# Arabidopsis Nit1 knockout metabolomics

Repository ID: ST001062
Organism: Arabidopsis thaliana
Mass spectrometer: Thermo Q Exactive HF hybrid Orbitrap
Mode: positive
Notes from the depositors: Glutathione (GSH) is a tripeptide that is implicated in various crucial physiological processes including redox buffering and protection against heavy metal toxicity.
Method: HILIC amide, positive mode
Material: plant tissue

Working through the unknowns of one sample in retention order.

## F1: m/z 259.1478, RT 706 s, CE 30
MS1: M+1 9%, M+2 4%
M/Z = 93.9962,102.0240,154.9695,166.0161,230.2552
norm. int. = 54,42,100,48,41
Likely inorganic or metal-containing ion. A better scan would help confirm this. (p = 0.78)

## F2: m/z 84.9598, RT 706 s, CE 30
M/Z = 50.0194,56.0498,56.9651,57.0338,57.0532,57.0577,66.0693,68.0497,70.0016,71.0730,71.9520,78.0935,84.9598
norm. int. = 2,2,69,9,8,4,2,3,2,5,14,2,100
Likely inorganic or metal-containing ion. A better scan would help confirm this. (p = 0.78)

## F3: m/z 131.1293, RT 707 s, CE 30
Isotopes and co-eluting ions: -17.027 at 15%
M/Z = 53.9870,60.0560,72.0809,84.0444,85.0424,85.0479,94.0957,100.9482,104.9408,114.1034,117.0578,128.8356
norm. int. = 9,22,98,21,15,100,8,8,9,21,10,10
Composition C5H15N4+; not identified further. Class: Organonitrogen compounds. A better scan would help confirm this. (p = 0.98).
Annotated peaks: 72.0809 = C4H10N+ loss of CH5N3; 114.1034 = C5H12N3+ loss of NH3

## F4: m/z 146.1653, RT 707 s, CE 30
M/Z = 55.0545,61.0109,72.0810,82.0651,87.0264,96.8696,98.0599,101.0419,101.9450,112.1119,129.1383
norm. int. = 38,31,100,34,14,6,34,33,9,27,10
Tentatively spermidine, NCCCCNCCCN (C7H19N3, [M+H]+). The spectrum may be mixed.

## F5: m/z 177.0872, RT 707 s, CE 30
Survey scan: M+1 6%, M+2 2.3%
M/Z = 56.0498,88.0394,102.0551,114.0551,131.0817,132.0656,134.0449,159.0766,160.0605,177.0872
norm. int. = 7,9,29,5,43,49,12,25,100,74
Likely 2-[2-aminoethyl(carboxymethyl)amino]acetic acid, NCCN(CC(=O)O)CC(=O)O (C6H12N2O4, [M+H]+). (p = 0.71).
Structure candidates for C6H12N2O4 [M+H]+, most likely first: 2-[2-aminoethyl(carboxymethyl)amino]acetic acid, NCCN(CC(=O)O)CC(=O)O: 0.71; Ethylenediaminediacetic acid, O=C(O)CNCCNCC(=O)O: 0.04; none of these: 0.25
Annotated peaks: 56.0498 = C3H6N+ loss of C3H7NO4; 88.0394 = C3H6NO2+ loss of C3H7NO2; 102.0551 = C4H8NO2+ loss of C2H5NO2; 114.0551 = C5H8NO2+ loss of CH5NO2; 131.0817 = C5H11N2O2+ loss of CH2O2; 132.0656 = C5H10NO3+ loss of CH3NO; 134.0449 = C4H8NO4+ loss of C2H5N; 159.0766 = C6H11N2O3+ loss of H2O; 160.0605 = C6H10NO4+ loss of NH3; 177.0872 = precursor

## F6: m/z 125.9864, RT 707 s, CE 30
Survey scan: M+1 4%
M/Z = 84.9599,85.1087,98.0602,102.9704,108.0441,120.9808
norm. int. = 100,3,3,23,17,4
Reads as calcium adduct ion (CaC3H4NO2+). (p = 0.65)

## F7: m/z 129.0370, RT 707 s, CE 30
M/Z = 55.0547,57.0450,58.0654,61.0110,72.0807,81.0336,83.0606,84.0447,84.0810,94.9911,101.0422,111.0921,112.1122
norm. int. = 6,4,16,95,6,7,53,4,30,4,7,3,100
Small ions: 83.0606 C4H7N2+, 81.0336 C5H5O+, 55.0547 C4H7+. No confident formula. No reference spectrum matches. The spectrum may be mixed.

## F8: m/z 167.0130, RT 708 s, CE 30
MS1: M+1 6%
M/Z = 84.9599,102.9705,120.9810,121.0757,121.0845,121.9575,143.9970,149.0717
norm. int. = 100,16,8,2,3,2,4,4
Likely inorganic or metal-containing ion. (p = 0.80)

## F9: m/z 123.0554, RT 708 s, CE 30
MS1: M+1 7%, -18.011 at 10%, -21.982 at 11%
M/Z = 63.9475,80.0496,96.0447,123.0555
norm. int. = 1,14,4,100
Likely formula C6H6N2O ([M+H]+, ion C6H7N2O+). (p = 0.80).
Structure candidates for C6H6N2O [M+H]+, most likely first: Nicotinamide, NC(=O)c1cccnc1: 0.48; Isonicotinamide, NC(=O)c1ccncc1: 0.21; none of these: 0.31
Annotated peaks: 80.0496 = C5H6N+ loss of HNCO; 96.0447 = C5H6NO+ loss of HCN; 123.0555 = precursor

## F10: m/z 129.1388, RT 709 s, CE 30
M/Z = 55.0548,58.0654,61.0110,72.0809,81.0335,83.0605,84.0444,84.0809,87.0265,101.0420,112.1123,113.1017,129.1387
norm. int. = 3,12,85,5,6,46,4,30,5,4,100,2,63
Likely formula C7H16N2 ([M+H]+, ion C7H17N2+). A better scan would help confirm this. (p = 0.90) The spectrum may be mixed.
Annotated peaks: 58.0654 = C3H8N+ loss of C4H9N; 72.0809 = C4H10N+ loss of C3H7N; 84.0809 = C5H10N+ loss of C2H7N; 112.1123 = C7H14N+ loss of NH3; 129.1387 = precursor

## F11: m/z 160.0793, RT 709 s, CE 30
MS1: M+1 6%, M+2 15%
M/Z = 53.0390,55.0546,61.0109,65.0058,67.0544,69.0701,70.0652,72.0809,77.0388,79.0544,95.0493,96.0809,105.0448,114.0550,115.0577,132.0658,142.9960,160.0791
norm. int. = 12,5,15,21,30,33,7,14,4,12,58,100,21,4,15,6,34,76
Tentatively 6-methylsulfinylhexanenitrile, C[S+]([O-])CCCCCC#N (C7H13NOS, [M+H]+). (p = 0.51).
Structure candidates for C7H13NOS [M+H]+, most likely first: 6-methylsulfinylhexanenitrile, C[S+]([O-])CCCCCC#N: 0.51; 6-(methylthio)hexanenitrile oxide, CSCCCCCC#[N+][O-]: 0.07; none of these: 0.42
Annotated peaks: 53.0390 = C4H5+ loss of C3H9NOS; 55.0546 = C4H7+ loss of C3H7NOS; 61.0109 = C2H5S+ loss of C5H9NO; 65.0058 = CH5OS+ loss of C6H9N; 67.0544 = C5H7+ loss of C2H7NOS; 69.0701 = C5H9+ loss of C2H5NOS; 70.0652 = C4H8N+ loss of C3H6OS; 72.0809 = C4H10N+ loss of C3H4OS; 77.0388 = C6H5+ loss of CH9NOS; 79.0544 = C6H7+ loss of CH7NOS; 95.0493 = C6H7O+ loss of CH7NS; 96.0809 = C6H10N+ loss of CH4OS; 115.0577 = C6H11S+ loss of CH3NO; 160.0791 = precursor

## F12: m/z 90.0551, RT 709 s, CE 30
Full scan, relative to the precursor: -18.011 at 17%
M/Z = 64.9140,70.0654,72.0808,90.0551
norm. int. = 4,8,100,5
Best ion formula, uncertain: C3H8NO2+. Some main peaks are unassigned, so the spectrum may be mixed.

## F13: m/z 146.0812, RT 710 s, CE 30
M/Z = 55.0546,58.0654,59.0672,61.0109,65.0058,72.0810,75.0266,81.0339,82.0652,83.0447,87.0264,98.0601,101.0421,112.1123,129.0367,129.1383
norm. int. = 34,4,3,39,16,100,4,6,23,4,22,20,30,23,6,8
Likely formula C6H11NO3 ([M+H]+, ion C6H12NO3+). (p = 0.88) The spectrum may be mixed.
Structure candidates for C6H11NO3 [M+H]+, most likely first: 2-formamido-3-methylbutanoic acid, CC(C)C(NC=O)C(=O)O: 0.07; 3-amino-4-methyl-2-oxopentanoic acid, CC(C)C(N)C(=O)C(=O)O: 0.05; N-Isobutyrylglycine, CC(C)C(=O)NCC(=O)O: 0.04; none of these: 0.84
Annotated peaks: 55.0546 = C4H7+ loss of C2H5NO3; 72.0810 = C4H10N+ loss of C2H2O3; 81.0339 = C5H5O+ loss of CH7NO2; 82.0652 = C5H8N+ loss of CH2O2 + H2O; 98.0601 = C5H8NO+ loss of CH4O2

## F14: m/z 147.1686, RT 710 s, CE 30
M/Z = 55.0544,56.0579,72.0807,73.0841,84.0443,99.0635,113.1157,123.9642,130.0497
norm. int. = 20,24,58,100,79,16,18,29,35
Composition C7H20N3+; not identified further. The selected precursor is its M+1 isotope peak. The spectrum may be mixed.

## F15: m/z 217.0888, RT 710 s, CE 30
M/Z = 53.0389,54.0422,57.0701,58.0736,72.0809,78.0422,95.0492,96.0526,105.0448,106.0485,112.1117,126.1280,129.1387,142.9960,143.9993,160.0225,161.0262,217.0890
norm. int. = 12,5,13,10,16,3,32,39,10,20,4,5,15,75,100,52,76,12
Reads as magnesium adduct ion (MgC4H16N3O4Na+). (p = 0.55)

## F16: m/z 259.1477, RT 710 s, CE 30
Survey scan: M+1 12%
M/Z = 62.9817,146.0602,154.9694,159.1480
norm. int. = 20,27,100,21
Likely inorganic or metal-containing ion. A better scan would help confirm this. (p = 0.78)

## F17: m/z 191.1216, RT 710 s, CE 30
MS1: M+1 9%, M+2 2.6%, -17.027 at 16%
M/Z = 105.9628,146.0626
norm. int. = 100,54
Likely inorganic or metal-containing ion. A better scan would help confirm this. (p = 0.78)

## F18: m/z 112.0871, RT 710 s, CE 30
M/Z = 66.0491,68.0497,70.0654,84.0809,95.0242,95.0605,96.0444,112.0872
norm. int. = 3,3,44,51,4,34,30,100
Likely formula C5H9N3 ([M+H]+, ion C5H10N3+). The spectrum may be mixed.

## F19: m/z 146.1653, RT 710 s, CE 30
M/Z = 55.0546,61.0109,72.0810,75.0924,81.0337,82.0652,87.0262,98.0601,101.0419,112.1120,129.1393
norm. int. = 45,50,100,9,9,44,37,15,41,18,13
Tentatively spermidine, NCCCCNCCCN (C7H19N3, [M+H]+). The spectrum may be mixed.

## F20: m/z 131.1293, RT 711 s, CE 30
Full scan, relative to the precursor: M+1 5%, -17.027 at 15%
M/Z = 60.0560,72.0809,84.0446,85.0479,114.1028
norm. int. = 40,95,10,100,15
Tentatively Agmatine, N=C(N)NCCCCN (C5H14N4, [M+H]+). (p = 0.69).
Structure candidates for C5H14N4 [M+H]+, most likely first: Agmatine, N=C(N)NCCCCN: 0.69; none of these: 0.31
Annotated peaks: 72.0809 = C4H10N+ loss of CH5N3; 114.1028 = C5H12N3+ loss of NH3

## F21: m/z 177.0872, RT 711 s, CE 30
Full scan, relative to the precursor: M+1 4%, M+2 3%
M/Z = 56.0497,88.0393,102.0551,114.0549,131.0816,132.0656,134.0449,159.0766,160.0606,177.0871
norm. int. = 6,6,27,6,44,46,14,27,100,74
Likely 2-[2-aminoethyl(carboxymethyl)amino]acetic acid, NCCN(CC(=O)O)CC(=O)O (C6H12N2O4, [M+H]+). (p = 0.71).
Structure candidates for C6H12N2O4 [M+H]+, most likely first: 2-[2-aminoethyl(carboxymethyl)amino]acetic acid, NCCN(CC(=O)O)CC(=O)O: 0.71; Ethylenediaminediacetic acid, O=C(O)CNCCNCC(=O)O: 0.04; none of these: 0.25
Annotated peaks: 56.0497 = C3H6N+ loss of C3H7NO4; 88.0393 = C3H6NO2+ loss of C3H7NO2; 102.0551 = C4H8NO2+ loss of C2H5NO2; 114.0549 = C5H8NO2+ loss of CH5NO2; 131.0816 = C5H11N2O2+ loss of CH2O2; 132.0656 = C5H10NO3+ loss of CH3NO; 134.0449 = C4H8NO4+ loss of C2H5N; 159.0766 = C6H11N2O3+ loss of H2O; 160.0606 = C6H10NO4+ loss of NH3; 177.0871 = precursor

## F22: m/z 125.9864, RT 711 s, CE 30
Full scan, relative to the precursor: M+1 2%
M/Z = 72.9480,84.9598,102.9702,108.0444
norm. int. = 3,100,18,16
Reads as calcium adduct ion (CaC3H4NO2+). (p = 0.65)

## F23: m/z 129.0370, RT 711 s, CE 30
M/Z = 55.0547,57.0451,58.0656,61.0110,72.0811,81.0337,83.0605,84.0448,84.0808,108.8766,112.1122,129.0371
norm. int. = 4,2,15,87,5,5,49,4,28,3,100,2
Small ions: 83.0605 C4H7N2+. No confident formula. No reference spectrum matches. The spectrum may be mixed.

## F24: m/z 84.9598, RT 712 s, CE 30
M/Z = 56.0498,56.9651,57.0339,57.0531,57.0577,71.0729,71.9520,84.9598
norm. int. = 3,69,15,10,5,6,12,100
Likely inorganic or metal-containing ion. A better scan would help confirm this. (p = 0.78)

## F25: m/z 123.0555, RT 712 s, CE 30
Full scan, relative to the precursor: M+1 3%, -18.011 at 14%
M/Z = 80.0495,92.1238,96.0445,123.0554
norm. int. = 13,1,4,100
[M+H]+ of C6H6N2O; a weak lead is Nicotinamide, NC(=O)c1cccnc1 or something close to it. (p = 0.52).
Structure candidates for C6H6N2O [M+H]+, most likely first: Nicotinamide, NC(=O)c1cccnc1: 0.49; Isonicotinamide, NC(=O)c1ccncc1: 0.20; none of these: 0.31
Annotated peaks: 80.0495 = C5H6N+ loss of HNCO; 96.0445 = C5H6NO+ loss of HCN; 123.0554 = precursor
